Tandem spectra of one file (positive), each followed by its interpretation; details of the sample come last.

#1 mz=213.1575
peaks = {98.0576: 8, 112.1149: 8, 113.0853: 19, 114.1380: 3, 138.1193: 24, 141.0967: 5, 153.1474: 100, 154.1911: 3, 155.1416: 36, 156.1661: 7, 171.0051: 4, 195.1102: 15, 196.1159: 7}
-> Composition C11H21N2O2+; not identified further. A better scan would help confirm this. Much of the strong signal is not assigned to this ion. RT 84.4 min.

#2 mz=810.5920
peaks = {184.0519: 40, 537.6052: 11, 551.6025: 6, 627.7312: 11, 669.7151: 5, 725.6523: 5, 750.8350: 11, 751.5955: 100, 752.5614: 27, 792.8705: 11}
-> Tentatively the lipid PC 38:4 (C46H84NO8P, [M+H]+). RT 84.7 min.
Peak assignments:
  751.5955 C45H84O6P+ (CHNO2 lost)

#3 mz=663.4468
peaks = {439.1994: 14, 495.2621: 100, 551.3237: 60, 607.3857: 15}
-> Likely Tris(2,4-di-tert-butylphenyl)phosphate, CC(C)(C)c1ccc(OP(=O)(Oc2ccc(C(C)(C)C)cc2C(C)(C)C)Oc2ccc(C(C)(C)C)cc2C(C)(C)C)c(C(C)(C)C)c1 or a close isomer (C42H63O4P, [M+H]+). Class: Organic phosphoric acids and derivatives. RT 84.7 min.
Peak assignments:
  439.1994 C26H32O4P+
  495.2621 C30H40O4P+
  551.3237 C34H48O4P+
  607.3857 C38H56O4P+ (C4H8 lost)
Possible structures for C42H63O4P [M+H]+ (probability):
  Tris(2,4-di-tert-butylphenyl)phosphate, CC(C)(C)c1ccc(OP(=O)(Oc2ccc(C(C)(C)C)cc2C(C)(C)C)Oc2ccc(C(C)(C)C)cc2C(C)(C)C)c(C(C)(C)C)c1, p=0.40
  tris(3,5-ditert-butylphenyl) phosphate, CC(C)(C)c1cc(OP(=O)(Oc2cc(C(C)(C)C)cc(C(C)(C)C)c2)Oc2cc(C(C)(C)C)cc(C(C)(C)C)c2)cc(C(C)(C)C)c1, p=0.04
  other, p=0.56

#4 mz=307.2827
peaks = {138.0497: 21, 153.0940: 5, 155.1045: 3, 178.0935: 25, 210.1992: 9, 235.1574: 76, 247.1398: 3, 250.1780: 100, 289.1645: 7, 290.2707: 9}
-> Composition C18H35N4+; not identified further. A better scan would help confirm this. Much of the strong signal is not assigned to this ion. RT 84.8 min.

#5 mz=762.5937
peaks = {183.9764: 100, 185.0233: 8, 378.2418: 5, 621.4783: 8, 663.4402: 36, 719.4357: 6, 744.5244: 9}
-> Tentative composition C42H85NO8P+. RT 84.8 min.

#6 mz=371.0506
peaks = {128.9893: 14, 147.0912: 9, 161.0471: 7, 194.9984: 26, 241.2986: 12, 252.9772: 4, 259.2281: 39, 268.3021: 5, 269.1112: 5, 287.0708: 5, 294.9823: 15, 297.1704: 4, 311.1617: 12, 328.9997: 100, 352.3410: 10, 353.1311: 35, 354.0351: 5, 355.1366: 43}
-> Reads as metal adduct ion. A better scan would help confirm this. RT 84.9 min.

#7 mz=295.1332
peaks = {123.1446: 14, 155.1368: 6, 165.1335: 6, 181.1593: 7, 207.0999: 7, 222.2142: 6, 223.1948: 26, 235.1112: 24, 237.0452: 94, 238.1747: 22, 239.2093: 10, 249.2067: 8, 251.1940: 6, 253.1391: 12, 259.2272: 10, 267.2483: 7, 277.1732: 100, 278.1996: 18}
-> Reads as siloxane background ion. A better scan would help confirm this. RT 85.0 min.

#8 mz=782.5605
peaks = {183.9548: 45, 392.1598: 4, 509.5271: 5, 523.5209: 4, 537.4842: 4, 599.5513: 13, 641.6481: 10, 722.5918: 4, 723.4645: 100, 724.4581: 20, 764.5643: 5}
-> Tentative composition C44H81NO8P+. A better scan would help confirm this. Much of the strong signal is not assigned to this ion. RT 85.1 min.

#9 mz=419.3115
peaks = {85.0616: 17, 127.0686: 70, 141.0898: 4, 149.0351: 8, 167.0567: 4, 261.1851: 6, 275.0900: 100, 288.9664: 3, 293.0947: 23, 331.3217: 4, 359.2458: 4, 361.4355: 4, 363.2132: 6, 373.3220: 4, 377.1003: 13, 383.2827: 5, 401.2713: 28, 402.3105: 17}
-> Tentative composition C26H43O4+. A better scan would help confirm this. Much of the strong signal is not assigned to this ion. RT 85.2 min.

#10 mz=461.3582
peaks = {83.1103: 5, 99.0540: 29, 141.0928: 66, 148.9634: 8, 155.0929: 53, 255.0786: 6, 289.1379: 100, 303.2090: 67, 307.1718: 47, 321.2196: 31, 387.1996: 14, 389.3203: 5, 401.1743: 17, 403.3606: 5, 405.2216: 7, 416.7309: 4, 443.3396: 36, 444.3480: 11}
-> Tentative composition C29H49O4+. A better scan would help confirm this. Much of the strong signal is not assigned to this ion. RT 85.4 min.

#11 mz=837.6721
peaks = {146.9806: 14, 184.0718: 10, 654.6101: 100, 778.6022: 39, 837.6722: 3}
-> Probably SM 42:1;O2, C47H95N2O6P, as [M+Na]+. RT 85.5 min.
Peak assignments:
  146.9806 C2H5NaO4P+
  654.6101 C42H81NNaO2+
  778.6022 C44H86NNaO6P+ (C3H9N lost)
  837.6722 C47H95N2NaO6P+ (precursor)

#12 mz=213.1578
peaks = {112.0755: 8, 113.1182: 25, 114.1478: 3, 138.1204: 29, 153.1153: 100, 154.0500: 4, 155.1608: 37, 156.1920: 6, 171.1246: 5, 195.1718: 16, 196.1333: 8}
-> Tentative composition C11H21N2O2+. RT 85.5 min.

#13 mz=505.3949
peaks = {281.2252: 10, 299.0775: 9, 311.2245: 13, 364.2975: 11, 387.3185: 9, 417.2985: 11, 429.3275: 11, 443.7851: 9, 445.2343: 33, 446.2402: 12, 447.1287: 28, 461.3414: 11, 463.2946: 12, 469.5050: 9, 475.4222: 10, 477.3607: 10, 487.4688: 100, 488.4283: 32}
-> Tentative composition C30H53N2O4+. A better scan would help confirm this. Much of the strong signal is not assigned to this ion. RT 85.9 min.

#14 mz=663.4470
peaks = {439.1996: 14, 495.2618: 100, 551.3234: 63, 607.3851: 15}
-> Likely Tris(2,4-di-tert-butylphenyl)phosphate, CC(C)(C)c1ccc(OP(=O)(Oc2ccc(C(C)(C)C)cc2C(C)(C)C)Oc2ccc(C(C)(C)C)cc2C(C)(C)C)c(C(C)(C)C)c1 or a close isomer (C42H63O4P, [M+H]+). Class: Organic phosphoric acids and derivatives. RT 85.9 min.
Peak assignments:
  439.1996 C26H32O4P+
  495.2618 C30H40O4P+
  551.3234 C34H48O4P+
  607.3851 C38H56O4P+ (C4H8 lost)
Possible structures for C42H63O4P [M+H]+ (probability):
  Tris(2,4-di-tert-butylphenyl)phosphate, CC(C)(C)c1ccc(OP(=O)(Oc2ccc(C(C)(C)C)cc2C(C)(C)C)Oc2ccc(C(C)(C)C)cc2C(C)(C)C)c(C(C)(C)C)c1, p=0.40
  tris(3,5-ditert-butylphenyl) phosphate, CC(C)(C)c1cc(OP(=O)(Oc2cc(C(C)(C)C)cc(C(C)(C)C)c2)Oc2cc(C(C)(C)C)cc(C(C)(C)C)c2)cc(C(C)(C)C)c1, p=0.04
  other, p=0.56

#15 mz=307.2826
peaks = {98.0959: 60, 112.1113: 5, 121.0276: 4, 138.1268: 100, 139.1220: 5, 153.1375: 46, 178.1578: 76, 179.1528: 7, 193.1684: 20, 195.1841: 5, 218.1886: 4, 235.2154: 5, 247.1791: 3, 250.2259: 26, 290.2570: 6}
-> [M+H]+ of C18H34N4; a weak lead is CCC1CC(=NN=C2CC(C)(C)NC(C)(C)C2)CC(C)(C)N1 or something close to it. RT 85.9 min.
Peak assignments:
  98.0959 C6H12N+
  112.1113 C7H14N+
  138.1268 C9H16N+
  139.1220 C8H15N2+
  153.1375 C9H17N2+
  178.1578 C12H20N+
  179.1528 C11H19N2+
  193.1684 C12H21N2+
  195.1841 C12H23N2+
  218.1886 C15H24N+ (C3H11N3 lost)
  235.2154 C15H27N2+ (C3H8N2 lost)
  250.2259 C15H28N3+ (C3H7N lost)
  290.2570 C18H32N3+ (NH3 lost)
Possible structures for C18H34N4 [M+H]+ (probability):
  CC1(C)CC(=NN=C2CC(C)(C)NC(C)(C)C2)CC(C)(C)N1, p=0.22
  CCC1CC(=NN=C2CC(C)(C)NC(C)(C)C2)CC(C)(C)N1, p=0.09
  other, p=0.69

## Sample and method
Organism or sample type: Mus musculus
Material: lung
Method: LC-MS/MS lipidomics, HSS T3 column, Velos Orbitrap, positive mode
Strain: C57BL/6J
Study: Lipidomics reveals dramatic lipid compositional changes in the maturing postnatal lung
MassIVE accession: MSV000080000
